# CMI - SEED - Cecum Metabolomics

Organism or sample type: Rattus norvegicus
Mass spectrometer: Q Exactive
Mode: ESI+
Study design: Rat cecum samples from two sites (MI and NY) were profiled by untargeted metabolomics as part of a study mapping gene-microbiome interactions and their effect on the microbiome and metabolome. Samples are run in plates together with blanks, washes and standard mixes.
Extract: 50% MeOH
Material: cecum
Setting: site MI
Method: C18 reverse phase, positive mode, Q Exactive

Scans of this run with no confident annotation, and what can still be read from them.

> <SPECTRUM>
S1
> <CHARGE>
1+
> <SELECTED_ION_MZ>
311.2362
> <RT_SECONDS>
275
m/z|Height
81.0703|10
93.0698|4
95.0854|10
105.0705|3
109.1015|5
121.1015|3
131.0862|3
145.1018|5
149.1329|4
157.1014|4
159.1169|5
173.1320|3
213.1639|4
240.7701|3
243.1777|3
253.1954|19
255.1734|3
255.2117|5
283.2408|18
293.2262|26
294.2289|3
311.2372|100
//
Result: Tentative composition C22H31O+.
Structure candidates, most likely first: CC(C=O)C1CCC2C3=CC=C4CC(O)CCC4(C)C3CCC21C as [M+H-H2O]+ (0.29); CC(C=O)C1CCC2C3C(O)C=C4CC(O)CCC4(C)C3CCC12C as [M+H-2H2O]+ (0.06); CC(C(=O)O)C1CCC2C3CCC4=CCC=CC4(C)C3CCC12C as [M+H-H2O]+ (0.06); other (0.59)
Annotated peaks: 81.0703: C6H9+; 93.0698: C7H9+; 95.0854: C7H11+; 105.0705: C8H9+; 109.1015: C8H13+; 121.1015: C9H13+ (C13H18O lost); 131.0862: C10H11+ (C12H20O lost); 145.1018: C11H13+ (C11H18O lost); 149.1329: C11H17+ (C11H14O lost); 157.1014: C12H13+ (C10H18O lost); 159.1169: C12H15+ (C10H16O lost); 173.1320: C13H17+ (C9H14O lost); 213.1639: C16H21+ (C6H10O lost); 253.1954: C19H25+ (C3H6O lost); 255.1734: C18H23O+ (C4H8 lost); 255.2117: C19H27+ (C3H4O lost); 293.2262: C22H29+ (H2O lost); 311.2372: precursor

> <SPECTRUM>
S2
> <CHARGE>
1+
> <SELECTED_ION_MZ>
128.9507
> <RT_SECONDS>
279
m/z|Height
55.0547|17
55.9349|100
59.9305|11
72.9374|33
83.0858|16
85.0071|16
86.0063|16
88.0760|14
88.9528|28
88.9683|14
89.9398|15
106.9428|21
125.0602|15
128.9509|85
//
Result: Likely inorganic or metal-containing ion.

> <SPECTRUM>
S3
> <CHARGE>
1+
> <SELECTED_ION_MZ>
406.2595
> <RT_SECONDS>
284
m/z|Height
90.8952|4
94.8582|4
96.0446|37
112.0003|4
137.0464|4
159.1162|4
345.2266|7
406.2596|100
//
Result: Ion formula C23H36NO5+; adduct and structure open. A better scan would help confirm this.
Annotated peaks: 96.0446: C5H6NO+; 137.0464: C7H7NO2+•; 159.1162: C12H15+; 406.2596: precursor

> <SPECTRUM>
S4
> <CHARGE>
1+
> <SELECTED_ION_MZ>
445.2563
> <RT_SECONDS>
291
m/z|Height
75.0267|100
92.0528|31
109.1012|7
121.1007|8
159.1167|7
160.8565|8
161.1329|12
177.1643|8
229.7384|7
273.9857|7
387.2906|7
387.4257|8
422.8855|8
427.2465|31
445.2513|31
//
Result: Tentative composition C24H38NaO6+. A better scan would help confirm this.

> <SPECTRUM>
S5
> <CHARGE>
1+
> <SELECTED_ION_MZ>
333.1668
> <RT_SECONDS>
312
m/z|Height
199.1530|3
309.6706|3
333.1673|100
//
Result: Tentative composition C17H26NaO5+. A better scan would help confirm this.

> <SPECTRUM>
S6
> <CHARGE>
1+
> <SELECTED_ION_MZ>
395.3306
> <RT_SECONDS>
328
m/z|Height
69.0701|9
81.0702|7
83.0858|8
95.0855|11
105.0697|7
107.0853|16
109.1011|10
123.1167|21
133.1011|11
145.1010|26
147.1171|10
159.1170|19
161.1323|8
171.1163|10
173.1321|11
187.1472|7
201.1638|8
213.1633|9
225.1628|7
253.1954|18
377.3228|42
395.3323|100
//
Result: Ion formula C28H43O+; adduct and structure open. Class: Steroids and steroid derivatives.
Annotated peaks: 69.0701: C5H9+; 81.0702: C6H9+; 83.0858: C6H11+; 95.0855: C7H11+; 105.0697: C8H9+; 107.0853: C8H11+; 109.1011: C8H13+; 123.1167: C9H15+; 133.1011: C10H13+; 145.1010: C11H13+; 147.1171: C11H15+; 159.1170: C12H15+; 161.1323: C12H17+; 171.1163: C13H15+; 173.1321: C13H17+; 187.1472: C14H19+; 201.1638: C15H21+ (C13H22O lost); 213.1633: C16H21+ (C12H22O lost); 253.1954: C19H25+ (C9H18O lost); 395.3323: precursor

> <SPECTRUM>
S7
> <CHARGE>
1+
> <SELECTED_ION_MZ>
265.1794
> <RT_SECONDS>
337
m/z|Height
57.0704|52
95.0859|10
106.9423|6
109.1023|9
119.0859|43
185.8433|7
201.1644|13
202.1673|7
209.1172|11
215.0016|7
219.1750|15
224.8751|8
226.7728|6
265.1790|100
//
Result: Likely formula C16H24O3 ([M+H]+, ion C16H25O3+).
Annotated peaks: 57.0704: C4H9+; 95.0859: C7H11+ (C9H14O3 lost); 119.0859: C9H11+ (C7H14O3 lost); 201.1644: C15H21+ (CH2O2 + H2O lost); 209.1172: C12H17O3+ (C4H8 lost); 219.1750: C15H23O+ (CH2O2 lost); 265.1790: precursor

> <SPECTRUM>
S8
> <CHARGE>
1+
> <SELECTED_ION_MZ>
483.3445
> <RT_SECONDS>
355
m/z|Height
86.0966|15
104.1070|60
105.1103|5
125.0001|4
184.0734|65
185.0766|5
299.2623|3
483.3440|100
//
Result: Small ions: 104.1070 C5H14NO+, 86.0966 C5H12N+. Often a marker: 104.1070 (choline); isomers are possible.

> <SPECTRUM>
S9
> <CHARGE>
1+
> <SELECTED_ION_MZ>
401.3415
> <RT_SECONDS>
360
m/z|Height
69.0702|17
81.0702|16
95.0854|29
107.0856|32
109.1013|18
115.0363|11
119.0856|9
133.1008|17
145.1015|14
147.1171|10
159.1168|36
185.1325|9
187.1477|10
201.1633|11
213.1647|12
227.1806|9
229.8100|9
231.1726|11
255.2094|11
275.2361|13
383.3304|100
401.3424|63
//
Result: Likely 5beta-cholestane-3alpha,7alpha,12alpha,26-tetrol, CC(CO)CCCC(C)C1CCC2C3C(O)CC4CC(O)CCC4(C)C3CC(O)C12C or a close isomer (C27H48O4, [M+H-2H2O]+). Class: Steroids and steroid derivatives.
Structure candidates, most likely first: Calcidiol, C=C1CCC(O)CC1=CC=C1CCCC2(C)C1CCC2C(C)CCCC(C)(C)O as [M+H]+ (0.30); 5beta-cholestane-3alpha,7alpha,12alpha,26-tetrol, CC(CO)CCCC(C)C1CCC2C3C(O)CC4CC(O)CCC4(C)C3CC(O)C12C as [M+H-2H2O]+ (0.09); cholesta-5,7-dien-3beta,25-diol, CC(CCCC(C)(C)O)C1CCC2C3=CC=C4CC(O)CCC4(C)C3CCC21C as [M+H]+ (0.07); cholesta-5,7-dien-3beta,24S-diol, CC(C)C(O)CCC(C)C1CCC2C3=CC=C4CC(O)CCC4(C)C3CCC21C as [M+H]+ (0.06); Colestolone, CC(C)CCCC(C)C1CC(=O)C2=C3CCC4CC(O)CCC4(C)C3CCC21C as [M+H]+ (0.06); other (0.42)
Annotated peaks: 69.0702: C5H9+; 81.0702: C6H9+; 95.0854: C7H11+; 107.0856: C8H11+; 109.1013: C8H13+; 119.0856: C9H11+; 133.1008: C10H13+; 145.1015: C11H13+; 147.1171: C11H15+; 159.1168: C12H15+; 185.1325: C14H17+; 187.1477: C14H19+; 201.1633: C15H21+; 213.1647: C16H21+ (C11H24O2 lost); 275.2361: C19H31O+ (C8H14O lost); 383.3304: C27H43O+ (H2O lost); 401.3424: precursor

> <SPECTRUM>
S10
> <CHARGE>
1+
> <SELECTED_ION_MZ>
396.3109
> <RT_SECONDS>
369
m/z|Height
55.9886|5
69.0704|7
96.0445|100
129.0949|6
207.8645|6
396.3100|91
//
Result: Tentative composition C23H42NO4+.
Annotated peaks: 69.0704: C5H9+; 96.0445: C5H6NO+; 396.3100: precursor

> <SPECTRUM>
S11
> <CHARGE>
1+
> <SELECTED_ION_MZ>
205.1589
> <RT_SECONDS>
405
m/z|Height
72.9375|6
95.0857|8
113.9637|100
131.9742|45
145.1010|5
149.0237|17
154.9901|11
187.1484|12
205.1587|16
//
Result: Ion formula C14H21O+; adduct and structure open. Much of the strong signal is not assigned to this ion.

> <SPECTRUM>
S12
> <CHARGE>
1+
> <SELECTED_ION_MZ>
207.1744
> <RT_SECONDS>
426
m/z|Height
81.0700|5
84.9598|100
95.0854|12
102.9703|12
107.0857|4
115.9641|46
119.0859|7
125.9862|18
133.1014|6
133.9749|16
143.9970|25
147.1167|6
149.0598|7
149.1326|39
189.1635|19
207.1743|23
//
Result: Tentative composition C14H23O+. A better scan would help confirm this. Much of the strong signal is not assigned to this ion.

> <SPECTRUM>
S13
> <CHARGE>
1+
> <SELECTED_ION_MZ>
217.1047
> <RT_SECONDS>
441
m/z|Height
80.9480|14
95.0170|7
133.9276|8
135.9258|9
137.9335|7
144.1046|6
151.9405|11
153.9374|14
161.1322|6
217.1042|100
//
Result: Likely inorganic or metal-containing ion. A better scan would help confirm this.

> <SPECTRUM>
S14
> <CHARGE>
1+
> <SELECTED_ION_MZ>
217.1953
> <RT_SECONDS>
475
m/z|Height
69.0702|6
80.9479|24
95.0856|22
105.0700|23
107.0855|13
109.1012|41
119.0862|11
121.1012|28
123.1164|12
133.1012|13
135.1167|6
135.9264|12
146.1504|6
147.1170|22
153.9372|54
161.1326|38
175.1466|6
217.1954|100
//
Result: Ion formula C16H25+; adduct and structure open.
Annotated peaks: 69.0702: C5H9+ (C11H16 lost); 95.0856: C7H11+ (C9H14 lost); 105.0700: C8H9+ (C8H16 lost); 107.0855: C8H11+ (C8H14 lost); 109.1012: C8H13+ (C8H12 lost); 119.0862: C9H11+ (C7H14 lost); 121.1012: C9H13+ (C7H12 lost); 123.1164: C9H15+ (C7H10 lost); 133.1012: C10H13+ (C6H12 lost); 135.1167: C10H15+ (C6H10 lost); 147.1170: C11H15+ (C5H10 lost); 161.1326: C12H17+ (C4H8 lost); 217.1954: precursor

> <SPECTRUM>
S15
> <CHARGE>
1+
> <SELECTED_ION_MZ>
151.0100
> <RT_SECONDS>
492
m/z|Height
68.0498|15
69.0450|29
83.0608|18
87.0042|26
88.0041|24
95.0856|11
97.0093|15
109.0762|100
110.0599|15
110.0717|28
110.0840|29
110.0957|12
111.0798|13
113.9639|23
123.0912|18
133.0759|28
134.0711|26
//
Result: Unassigned.
